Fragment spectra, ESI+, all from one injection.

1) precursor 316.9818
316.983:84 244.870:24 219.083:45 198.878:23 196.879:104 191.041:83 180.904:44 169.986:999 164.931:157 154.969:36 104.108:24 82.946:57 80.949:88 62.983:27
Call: Reads as inorganic or metal-containing ion. Retention time: 0.3 min.

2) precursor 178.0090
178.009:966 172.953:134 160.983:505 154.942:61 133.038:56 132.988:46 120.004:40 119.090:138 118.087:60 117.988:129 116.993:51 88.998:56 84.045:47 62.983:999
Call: Reads as inorganic or metal-containing ion. A better scan would help confirm this. Retention time: 0.3 min.

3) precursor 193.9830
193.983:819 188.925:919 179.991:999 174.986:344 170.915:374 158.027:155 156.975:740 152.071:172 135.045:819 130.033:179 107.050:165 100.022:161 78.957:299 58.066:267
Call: Unknown. Retention time: 0.3 min.

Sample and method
Species: Mus musculus
MS platform: Q Exactive Plus
Material: lung tissue
Latitude and longitude as deposited: 35.19 N, 97.44 W
Method: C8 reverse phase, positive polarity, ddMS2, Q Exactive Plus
Health: influenza
Extract: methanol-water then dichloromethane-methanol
Treatment: influenza A virus infection
Project: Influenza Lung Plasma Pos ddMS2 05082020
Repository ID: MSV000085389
